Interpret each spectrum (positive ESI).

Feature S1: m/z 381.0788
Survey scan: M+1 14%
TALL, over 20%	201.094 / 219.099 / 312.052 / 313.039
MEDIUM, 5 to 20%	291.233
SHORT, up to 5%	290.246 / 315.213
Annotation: Reads as inorganic or metal-containing ion. A better scan would help confirm this. tR 382 s. CE 35.

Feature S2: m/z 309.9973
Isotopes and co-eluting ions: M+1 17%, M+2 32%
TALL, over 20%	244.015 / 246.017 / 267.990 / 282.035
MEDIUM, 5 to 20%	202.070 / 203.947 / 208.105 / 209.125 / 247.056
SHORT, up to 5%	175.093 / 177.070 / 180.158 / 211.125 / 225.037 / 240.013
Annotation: Reads as inorganic or metal-containing ion. A better scan would help confirm this. tR 367 s. CE 35.

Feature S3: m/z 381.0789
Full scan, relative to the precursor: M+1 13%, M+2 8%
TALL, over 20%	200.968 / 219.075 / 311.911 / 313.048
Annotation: Reads as inorganic or metal-containing ion. A better scan would help confirm this. tR 385 s. CE 35.

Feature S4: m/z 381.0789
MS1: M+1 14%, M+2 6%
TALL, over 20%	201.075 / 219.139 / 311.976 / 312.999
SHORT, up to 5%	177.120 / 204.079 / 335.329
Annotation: Reads as inorganic or metal-containing ion. A better scan would help confirm this. tR 383 s. CE 35.

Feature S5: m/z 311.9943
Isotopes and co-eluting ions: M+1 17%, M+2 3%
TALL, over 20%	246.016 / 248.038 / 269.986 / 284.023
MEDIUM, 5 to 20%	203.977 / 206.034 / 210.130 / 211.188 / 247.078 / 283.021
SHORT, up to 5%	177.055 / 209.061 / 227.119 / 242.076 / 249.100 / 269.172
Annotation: Reads as inorganic or metal-containing ion. A better scan would help confirm this. tR 362 s. CE 35.

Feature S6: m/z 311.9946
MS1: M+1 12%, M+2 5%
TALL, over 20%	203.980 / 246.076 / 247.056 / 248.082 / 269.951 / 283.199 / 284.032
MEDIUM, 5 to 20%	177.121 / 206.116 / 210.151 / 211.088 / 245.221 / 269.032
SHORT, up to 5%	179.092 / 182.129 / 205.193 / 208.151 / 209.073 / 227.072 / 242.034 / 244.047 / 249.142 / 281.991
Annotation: Reads as inorganic or metal-containing ion. A better scan would help confirm this. tR 367 s. CE 35.

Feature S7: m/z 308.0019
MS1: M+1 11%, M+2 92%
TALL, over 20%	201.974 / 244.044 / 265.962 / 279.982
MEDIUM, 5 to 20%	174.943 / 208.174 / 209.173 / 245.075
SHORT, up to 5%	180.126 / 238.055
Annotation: Reads as inorganic or metal-containing ion. A better scan would help confirm this. tR 368 s. CE 35.

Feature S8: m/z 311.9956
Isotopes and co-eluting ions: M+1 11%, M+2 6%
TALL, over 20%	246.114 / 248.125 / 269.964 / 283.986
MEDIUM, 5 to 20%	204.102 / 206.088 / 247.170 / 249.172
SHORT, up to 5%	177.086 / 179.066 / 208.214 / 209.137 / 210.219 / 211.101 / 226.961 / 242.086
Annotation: Reads as inorganic or metal-containing ion. A better scan would help confirm this. tR 369 s. CE 35.

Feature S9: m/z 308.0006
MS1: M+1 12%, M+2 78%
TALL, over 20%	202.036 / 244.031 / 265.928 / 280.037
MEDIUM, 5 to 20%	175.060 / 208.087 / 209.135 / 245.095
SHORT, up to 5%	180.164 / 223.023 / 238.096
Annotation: Reads as inorganic or metal-containing ion. A better scan would help confirm this. tR 364 s. CE 35.

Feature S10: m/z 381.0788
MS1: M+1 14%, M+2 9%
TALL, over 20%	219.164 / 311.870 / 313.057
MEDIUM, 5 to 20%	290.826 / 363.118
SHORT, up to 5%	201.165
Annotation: Reads as inorganic or metal-containing ion. A better scan would help confirm this. tR 380 s. CE 35.

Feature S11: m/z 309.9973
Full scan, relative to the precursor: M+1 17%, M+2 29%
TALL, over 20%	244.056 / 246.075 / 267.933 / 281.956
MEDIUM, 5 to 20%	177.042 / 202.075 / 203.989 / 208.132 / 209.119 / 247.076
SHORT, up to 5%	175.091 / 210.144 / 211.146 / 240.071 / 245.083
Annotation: Reads as inorganic or metal-containing ion. A better scan would help confirm this. tR 361 s. CE 35.

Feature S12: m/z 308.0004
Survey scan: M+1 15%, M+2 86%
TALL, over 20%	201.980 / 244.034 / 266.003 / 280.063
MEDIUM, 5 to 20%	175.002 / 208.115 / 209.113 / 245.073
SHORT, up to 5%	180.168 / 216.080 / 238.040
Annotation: Reads as inorganic or metal-containing ion. A better scan would help confirm this. tR 367 s. CE 35.

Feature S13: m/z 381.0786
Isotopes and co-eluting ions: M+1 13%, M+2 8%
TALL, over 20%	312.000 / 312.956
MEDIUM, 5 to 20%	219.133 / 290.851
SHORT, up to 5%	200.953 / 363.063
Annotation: Reads as inorganic or metal-containing ion. A better scan would help confirm this. tR 377 s. CE 35.

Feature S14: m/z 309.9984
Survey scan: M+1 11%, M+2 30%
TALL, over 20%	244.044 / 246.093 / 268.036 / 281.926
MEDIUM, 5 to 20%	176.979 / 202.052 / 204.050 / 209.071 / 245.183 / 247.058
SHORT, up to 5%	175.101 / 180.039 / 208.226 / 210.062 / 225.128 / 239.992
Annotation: Reads as inorganic or metal-containing ion. A better scan would help confirm this. tR 369 s. CE 35.

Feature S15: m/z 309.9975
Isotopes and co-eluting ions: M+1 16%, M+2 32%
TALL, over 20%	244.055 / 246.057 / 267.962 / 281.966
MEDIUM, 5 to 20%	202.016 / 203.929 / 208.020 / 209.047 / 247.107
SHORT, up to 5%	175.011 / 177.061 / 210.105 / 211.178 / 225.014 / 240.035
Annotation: Reads as inorganic or metal-containing ion. A better scan would help confirm this. tR 364 s. CE 35.

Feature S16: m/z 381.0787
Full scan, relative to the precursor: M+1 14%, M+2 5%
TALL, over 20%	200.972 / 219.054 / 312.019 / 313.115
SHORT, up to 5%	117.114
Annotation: Reads as inorganic or metal-containing ion. A better scan would help confirm this. tR 387 s. CE 35.

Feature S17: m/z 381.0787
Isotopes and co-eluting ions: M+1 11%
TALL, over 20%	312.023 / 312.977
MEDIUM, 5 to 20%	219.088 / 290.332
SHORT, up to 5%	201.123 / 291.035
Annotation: Reads as inorganic or metal-containing ion. A better scan would help confirm this. tR 379 s. CE 35.

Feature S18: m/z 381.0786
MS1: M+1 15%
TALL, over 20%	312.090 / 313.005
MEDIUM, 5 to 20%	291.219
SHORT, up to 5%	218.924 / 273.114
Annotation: Reads as inorganic or metal-containing ion. A better scan would help confirm this. tR 376 s. CE 35.

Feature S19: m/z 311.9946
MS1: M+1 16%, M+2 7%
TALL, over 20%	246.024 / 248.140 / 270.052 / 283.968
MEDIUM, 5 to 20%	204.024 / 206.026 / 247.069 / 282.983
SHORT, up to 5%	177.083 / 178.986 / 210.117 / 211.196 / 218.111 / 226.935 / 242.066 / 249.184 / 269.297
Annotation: Reads as inorganic or metal-containing ion. A better scan would help confirm this. tR 364 s. CE 35.

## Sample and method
Source given for the study: Brassica oleracea var. capitata
MS platform: LTQ-FT (Thermo Fisher Scientific)
Run details: organism: Brassica oleracea var. capitata; tissue: leaf; cultivar: Kinkei201gou
Project: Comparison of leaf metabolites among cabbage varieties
